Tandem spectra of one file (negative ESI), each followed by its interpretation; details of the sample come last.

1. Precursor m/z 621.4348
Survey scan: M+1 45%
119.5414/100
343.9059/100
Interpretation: The ion is C36H61O8-. A better scan would help confirm this. Some main peaks are unassigned, so the spectrum may be mixed. Eluted at 202 s. Energy setting: 20.

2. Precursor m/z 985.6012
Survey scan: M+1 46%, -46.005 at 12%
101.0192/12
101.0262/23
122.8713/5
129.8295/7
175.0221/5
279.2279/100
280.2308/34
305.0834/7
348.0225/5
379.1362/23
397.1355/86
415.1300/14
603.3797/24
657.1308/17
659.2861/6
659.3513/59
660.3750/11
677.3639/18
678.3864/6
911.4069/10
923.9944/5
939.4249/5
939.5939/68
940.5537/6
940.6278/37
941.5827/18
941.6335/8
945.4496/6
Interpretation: Tentative composition C52H90O15P-. Eluted at 233 s. Energy setting: 20.

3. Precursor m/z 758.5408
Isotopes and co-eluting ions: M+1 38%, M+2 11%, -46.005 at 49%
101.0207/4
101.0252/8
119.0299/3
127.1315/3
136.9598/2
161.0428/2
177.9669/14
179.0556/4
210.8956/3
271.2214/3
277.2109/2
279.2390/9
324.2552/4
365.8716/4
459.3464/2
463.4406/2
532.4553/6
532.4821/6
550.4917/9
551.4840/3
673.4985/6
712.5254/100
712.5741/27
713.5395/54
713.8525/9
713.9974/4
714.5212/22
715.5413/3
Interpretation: The ion is C41H76NO11-. A better scan would help confirm this. Eluted at 226 s. Energy setting: 20.

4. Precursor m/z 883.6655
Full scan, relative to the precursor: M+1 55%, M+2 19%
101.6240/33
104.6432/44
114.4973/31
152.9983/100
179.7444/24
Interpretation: Tentative composition C54H91O9-. A better scan would help confirm this. Some main peaks are unassigned, so the spectrum may be mixed. Eluted at 358 s. Energy setting: 20.

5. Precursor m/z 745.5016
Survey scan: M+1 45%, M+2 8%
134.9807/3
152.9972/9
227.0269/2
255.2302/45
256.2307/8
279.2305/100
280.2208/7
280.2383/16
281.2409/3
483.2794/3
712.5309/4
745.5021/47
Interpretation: The ion is C40H74O10P-. A better scan would help confirm this. Eluted at 229 s. Energy setting: 20.

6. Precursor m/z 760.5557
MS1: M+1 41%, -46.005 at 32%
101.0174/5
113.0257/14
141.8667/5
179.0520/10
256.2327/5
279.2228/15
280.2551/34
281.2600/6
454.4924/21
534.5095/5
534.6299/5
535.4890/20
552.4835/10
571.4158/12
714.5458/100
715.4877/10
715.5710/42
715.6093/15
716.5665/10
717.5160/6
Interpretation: The ion is C41H78NO11-. A better scan would help confirm this. Eluted at 232 s. Energy setting: 20.

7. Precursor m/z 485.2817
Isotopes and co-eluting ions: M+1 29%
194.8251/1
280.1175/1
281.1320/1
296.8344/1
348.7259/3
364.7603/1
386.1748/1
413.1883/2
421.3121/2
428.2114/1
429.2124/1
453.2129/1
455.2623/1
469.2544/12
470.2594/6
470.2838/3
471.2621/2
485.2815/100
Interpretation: Tentative composition C29H42O4P-. A better scan would help confirm this. Eluted at 107 s. Energy setting: 20.

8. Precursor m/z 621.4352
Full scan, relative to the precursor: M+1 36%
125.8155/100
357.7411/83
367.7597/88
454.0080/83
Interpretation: Tentative composition C36H61O8-. Some main peaks are unassigned, so the spectrum may be mixed. Eluted at 202 s. Energy setting: 20.

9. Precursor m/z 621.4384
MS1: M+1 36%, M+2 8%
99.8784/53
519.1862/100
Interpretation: The ion is C36H61O8-. A better scan would help confirm this. Some main peaks are unassigned, so the spectrum may be mixed. Eluted at 205 s. Energy setting: 20.

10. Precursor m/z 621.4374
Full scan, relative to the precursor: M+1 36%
261.7655/37
372.1090/40
575.4297/100 = C35H59O6- loss of CH2O2
Interpretation: The ion is C36H61O8-. Estimated probability 0.95. Eluted at 204 s. Energy setting: 20.

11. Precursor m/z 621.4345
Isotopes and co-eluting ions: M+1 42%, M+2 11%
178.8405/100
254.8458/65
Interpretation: The ion is C36H61O8-. A better scan would help confirm this. Some main peaks are unassigned, so the spectrum may be mixed. Eluted at 204 s. Energy setting: 20.

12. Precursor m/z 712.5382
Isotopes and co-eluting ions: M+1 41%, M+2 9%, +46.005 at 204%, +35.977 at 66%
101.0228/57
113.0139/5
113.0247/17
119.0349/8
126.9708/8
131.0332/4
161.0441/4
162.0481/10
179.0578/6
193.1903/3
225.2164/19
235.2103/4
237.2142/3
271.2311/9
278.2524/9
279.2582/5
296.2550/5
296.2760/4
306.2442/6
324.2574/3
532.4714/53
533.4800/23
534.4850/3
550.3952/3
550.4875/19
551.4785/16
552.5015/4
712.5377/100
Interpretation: Tentative composition C40H74NO9-. Another ion of the same compound would help confirm this. Eluted at 226 s. Energy setting: 20.

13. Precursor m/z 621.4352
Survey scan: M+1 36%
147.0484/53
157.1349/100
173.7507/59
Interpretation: The ion is C36H61O8-. A better scan would help confirm this. Some main peaks are unassigned, so the spectrum may be mixed. Eluted at 201 s. Energy setting: 20.

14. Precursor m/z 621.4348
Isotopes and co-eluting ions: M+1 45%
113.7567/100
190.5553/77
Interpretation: The ion is C36H61O8-. A better scan would help confirm this. Some main peaks are unassigned, so the spectrum may be mixed. Eluted at 202 s. Energy setting: 20.

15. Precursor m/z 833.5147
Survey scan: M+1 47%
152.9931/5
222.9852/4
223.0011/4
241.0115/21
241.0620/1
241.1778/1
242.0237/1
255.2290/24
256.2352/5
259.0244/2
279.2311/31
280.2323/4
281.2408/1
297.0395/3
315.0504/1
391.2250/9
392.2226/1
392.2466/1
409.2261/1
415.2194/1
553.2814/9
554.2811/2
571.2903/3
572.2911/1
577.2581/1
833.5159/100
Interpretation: The ion is C43H78O13P-. A better scan would help confirm this. Eluted at 222 s. Energy setting: 20.

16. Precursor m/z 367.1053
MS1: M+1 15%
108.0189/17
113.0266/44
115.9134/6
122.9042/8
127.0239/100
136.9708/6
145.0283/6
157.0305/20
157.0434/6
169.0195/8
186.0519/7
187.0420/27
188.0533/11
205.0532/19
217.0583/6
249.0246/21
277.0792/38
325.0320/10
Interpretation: Precursor loses C6H10O5 to 205.0532, C6H12O6 to 187.0420. Formula: undetermined. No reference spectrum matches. Eluted at 18 s. Energy setting: 20.

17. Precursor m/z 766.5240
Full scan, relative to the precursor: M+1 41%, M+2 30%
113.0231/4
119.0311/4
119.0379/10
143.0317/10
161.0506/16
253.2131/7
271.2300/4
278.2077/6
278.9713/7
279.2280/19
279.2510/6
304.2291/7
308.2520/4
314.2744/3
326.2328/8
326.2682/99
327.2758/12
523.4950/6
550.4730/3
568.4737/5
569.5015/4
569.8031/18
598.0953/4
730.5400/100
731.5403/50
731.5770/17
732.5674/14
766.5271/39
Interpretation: Tentative composition C40H77ClNO10-. Another ion of the same compound would help confirm this. Some main peaks are unassigned, so the spectrum may be mixed. Eluted at 220 s. Energy setting: 20.

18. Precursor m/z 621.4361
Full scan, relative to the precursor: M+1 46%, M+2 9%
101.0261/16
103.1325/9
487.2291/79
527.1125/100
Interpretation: Tentative composition C36H61O8-. Some main peaks are unassigned, so the spectrum may be mixed. Eluted at 206 s. Energy setting: 20.

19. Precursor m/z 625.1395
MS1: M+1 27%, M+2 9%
150.9987/4
152.0126/4
179.0016/2
185.0723/7
201.0241/3
202.0525/4
255.0234/5
271.0291/14 = C7H11O11-
272.0267/4
296.0292/2
299.0222/37
300.0306/62
301.0347/100 = C15H9O7-
301.0500/27
302.0411/13
463.0812/44
463.1071/22 = C18H23O14- loss of C9H6O3
464.0969/19 = C21H20O12-•
Interpretation: Ion C27H29O17-, likely [M-H]- of C27H30O17; structure open. A better scan would help confirm this. Estimated probability 0.92. Eluted at 16 s. Energy setting: 20.
Ranked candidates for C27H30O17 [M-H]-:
- q-Gal-glu, O=c1c(OC2OC(CO)C(O)C(O)C2O)c(-c2ccc(O)c(O)c2)oc2cc(OC3OC(CO)C(O)C(O)C3O)cc(O)c12: 0.05
- Quercetin-3,4'-O-di-beta-glucoside, O=c1c(OC2OC(CO)C(O)C(O)C2O)c(-c2ccc(OC3OC(CO)C(O)C(O)C3O)c(O)c2)oc2cc(O)cc(O)c12: 0.05
- Vicinin 2, O=c1cc(-c2ccc(O)cc2)oc2c(OC3OC(CO)C(O)C(O)C3O)c(O)c(OC3OC(CO)C(O)C(O)C3O)c(O)c12: 0.04
- Linocinamarin, O=c1c(OC2OC(CO)C(O)C(O)C2O)c(-c2ccc(O)cc2)oc2c(OC3OC(CO)C(O)C(O)C3O)c(O)cc(O)c12: 0.03
- other: 0.83

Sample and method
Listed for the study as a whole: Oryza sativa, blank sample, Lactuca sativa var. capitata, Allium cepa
Acquired on: Waters Xevo G2 Q-Tof
Run details: organism: Allium cepa; tissue: bulb
Title: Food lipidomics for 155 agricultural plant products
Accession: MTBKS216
